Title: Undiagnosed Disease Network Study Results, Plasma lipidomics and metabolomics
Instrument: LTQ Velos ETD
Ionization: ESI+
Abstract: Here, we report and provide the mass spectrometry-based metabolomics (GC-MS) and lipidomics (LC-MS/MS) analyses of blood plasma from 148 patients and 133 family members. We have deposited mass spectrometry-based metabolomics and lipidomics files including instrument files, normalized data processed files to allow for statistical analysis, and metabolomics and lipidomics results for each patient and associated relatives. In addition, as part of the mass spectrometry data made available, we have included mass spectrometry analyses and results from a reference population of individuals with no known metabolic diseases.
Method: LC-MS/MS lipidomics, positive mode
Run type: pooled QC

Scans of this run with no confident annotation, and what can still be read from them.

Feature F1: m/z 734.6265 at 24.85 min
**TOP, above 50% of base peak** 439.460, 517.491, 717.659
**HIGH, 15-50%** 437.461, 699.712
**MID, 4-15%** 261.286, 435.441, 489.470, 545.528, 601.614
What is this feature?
Ion formula probably C45H84NO6+. A better scan would help confirm this. Some main peaks are unassigned, so the spectrum may be mixed.

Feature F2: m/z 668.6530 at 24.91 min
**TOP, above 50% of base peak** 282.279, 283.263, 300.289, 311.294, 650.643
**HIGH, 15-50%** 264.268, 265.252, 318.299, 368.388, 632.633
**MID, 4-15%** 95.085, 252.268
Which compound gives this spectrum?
Neutral losses: H2O to 650.643, 2 H2O to 632.633. Peaks explained: 650.643 C42H84NO3+, 311.294 C20H39O2+, 283.263 C18H35O2+, 282.279 C18H36NO+. Probably Cer 42:0;O3, C42H85NO4, as [M+H]+. Confidence 0.75.

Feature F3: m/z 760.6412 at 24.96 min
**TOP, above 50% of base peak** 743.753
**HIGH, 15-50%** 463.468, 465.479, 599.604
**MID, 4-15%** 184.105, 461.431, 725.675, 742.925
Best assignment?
Ion formula C47H86NO6+; adduct and structure open. A better scan would help confirm this. Some main peaks are unassigned, so the spectrum may be mixed.

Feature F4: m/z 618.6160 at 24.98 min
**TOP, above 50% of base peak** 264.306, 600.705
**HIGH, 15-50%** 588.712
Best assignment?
Ion formula C41H80NO2+; adduct and structure open. A better scan would help confirm this. Some main peaks are unassigned, so the spectrum may be mixed.

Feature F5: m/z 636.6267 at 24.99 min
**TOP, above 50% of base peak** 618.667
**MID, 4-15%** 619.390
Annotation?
Ion formula probably C41H82NO3+. Some main peaks are unassigned, so the spectrum may be mixed.

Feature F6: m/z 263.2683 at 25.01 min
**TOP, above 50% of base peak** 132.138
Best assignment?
Ion formula probably C14H35N2O2+. Confidence 0.74.

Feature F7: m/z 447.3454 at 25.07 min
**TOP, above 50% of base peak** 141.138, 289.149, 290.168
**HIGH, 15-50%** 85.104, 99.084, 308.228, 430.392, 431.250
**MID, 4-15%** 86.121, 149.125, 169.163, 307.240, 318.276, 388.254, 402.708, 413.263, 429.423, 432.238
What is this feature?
Ion formula probably C28H47O4+. Some main peaks are unassigned, so the spectrum may be mixed.

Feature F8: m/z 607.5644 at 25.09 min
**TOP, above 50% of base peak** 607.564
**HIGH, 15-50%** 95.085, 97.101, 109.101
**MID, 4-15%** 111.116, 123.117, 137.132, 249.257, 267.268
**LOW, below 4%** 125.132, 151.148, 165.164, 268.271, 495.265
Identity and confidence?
Ion formula C39H75O4+; adduct and structure open. Likely class: Glycerolipids. Confidence 1.00.

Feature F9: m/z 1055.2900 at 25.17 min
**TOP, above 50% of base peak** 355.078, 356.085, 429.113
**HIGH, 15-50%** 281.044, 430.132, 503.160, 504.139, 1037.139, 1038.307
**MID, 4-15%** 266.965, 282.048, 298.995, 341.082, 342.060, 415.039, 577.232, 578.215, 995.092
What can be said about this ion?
Reads as siloxane background ion. A better scan would help confirm this. Confidence 0.92.

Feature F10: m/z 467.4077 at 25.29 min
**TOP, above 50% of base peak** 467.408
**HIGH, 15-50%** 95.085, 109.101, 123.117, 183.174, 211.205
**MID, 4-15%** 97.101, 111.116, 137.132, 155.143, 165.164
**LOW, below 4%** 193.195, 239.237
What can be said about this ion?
Assigned ions: 211.205 C14H27O+, 183.174 C12H23O+, 123.117 C9H15+, 109.101 C8H13+, 97.101 C7H13+, 95.085 C7H11+. Ion formula probably C29H55O4+. Likely class: Glycerolipids. Confidence 0.66.

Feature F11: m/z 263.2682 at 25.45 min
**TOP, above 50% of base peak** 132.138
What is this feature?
Ion formula probably C14H35N2O2+. Confidence 0.74.

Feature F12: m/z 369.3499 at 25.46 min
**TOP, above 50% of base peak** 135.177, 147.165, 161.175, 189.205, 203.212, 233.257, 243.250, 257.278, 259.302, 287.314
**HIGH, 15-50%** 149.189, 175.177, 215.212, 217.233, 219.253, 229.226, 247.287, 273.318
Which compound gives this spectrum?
Ion formula C27H45+; adduct and structure open. A better scan would help confirm this. Some main peaks are unassigned, so the spectrum may be mixed.

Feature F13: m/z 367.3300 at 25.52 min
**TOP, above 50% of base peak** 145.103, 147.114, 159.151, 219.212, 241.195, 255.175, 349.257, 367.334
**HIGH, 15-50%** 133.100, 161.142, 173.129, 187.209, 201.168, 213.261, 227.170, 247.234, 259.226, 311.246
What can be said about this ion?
Low-mass fragments fit 133.100 C10H13+.

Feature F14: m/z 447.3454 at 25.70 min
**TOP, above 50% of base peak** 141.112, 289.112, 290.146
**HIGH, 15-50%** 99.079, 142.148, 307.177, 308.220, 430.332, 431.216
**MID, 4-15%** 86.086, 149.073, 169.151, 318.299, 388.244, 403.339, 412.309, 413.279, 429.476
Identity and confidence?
Ion formula probably C28H47O4+. A better scan would help confirm this. Some main peaks are unassigned, so the spectrum may be mixed.

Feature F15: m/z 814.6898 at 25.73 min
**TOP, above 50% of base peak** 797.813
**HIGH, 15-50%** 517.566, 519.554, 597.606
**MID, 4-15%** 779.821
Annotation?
Ion formula probably C51H92NO6+. Some main peaks are unassigned, so the spectrum may be mixed.

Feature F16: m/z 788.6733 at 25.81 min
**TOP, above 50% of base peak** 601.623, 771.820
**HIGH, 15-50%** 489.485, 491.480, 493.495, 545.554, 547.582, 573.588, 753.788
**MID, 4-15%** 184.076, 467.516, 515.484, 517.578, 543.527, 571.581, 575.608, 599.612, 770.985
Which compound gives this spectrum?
Peaks explained: 599.612 C42H79O+, 571.581 C40H75O+, 493.495 C33H65O2+, 491.480 C33H63O2+, 467.516 C32H67O+, 184.076 C12H10NO+. Ion formula probably C49H90NO6+.

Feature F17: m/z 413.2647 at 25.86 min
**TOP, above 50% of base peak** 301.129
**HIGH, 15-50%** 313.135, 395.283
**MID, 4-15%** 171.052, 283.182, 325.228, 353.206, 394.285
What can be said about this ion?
Ion formula C24H38NaO4+; adduct and structure open. Another ion of the same compound would help confirm this.

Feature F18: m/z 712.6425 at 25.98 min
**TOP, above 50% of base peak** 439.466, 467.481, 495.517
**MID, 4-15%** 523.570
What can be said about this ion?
Ion formula probably C43H86NO6+.

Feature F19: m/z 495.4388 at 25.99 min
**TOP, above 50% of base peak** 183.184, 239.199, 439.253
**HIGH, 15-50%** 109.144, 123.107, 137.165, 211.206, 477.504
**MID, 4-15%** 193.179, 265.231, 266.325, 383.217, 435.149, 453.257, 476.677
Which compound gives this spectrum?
Ion formula C31H59O4+; adduct and structure open. A better scan would help confirm this.

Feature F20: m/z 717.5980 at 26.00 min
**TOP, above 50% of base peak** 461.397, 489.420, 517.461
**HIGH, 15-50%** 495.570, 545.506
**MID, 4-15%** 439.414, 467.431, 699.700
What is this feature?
Likely formula C43H82O6 ([M+Na]+, ion C43H82NaO6+). Likely class: Glycerolipids. A better scan would help confirm this. Confidence 0.92.

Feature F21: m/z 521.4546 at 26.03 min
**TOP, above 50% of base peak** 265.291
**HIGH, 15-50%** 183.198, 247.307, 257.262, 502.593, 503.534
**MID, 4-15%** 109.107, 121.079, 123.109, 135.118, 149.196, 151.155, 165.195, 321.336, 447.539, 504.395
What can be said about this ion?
Ion formula C33H61O4+; adduct and structure open. A better scan would help confirm this.

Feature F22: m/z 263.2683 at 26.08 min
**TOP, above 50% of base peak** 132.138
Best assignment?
Ion formula probably C14H35N2O2+. Confidence 0.74.

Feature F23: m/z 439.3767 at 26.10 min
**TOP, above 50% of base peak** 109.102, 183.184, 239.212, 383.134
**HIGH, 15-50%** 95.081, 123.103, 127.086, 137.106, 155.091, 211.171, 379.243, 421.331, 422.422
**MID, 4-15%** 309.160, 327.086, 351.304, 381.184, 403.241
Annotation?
Ion formula probably C27H51O4+. A better scan would help confirm this.

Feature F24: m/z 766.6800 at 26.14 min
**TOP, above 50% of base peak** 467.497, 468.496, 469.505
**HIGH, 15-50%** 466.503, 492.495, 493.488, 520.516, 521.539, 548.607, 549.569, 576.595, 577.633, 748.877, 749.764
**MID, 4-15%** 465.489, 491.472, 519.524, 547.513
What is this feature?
Ion formula probably C47H90NO6+. The selected precursor is its M+2 isotope peak.

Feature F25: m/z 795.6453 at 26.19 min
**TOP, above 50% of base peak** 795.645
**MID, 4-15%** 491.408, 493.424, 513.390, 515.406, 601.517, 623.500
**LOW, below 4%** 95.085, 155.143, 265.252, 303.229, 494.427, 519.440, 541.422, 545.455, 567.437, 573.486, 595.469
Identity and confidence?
Ion formula probably C49H88NaO6+.
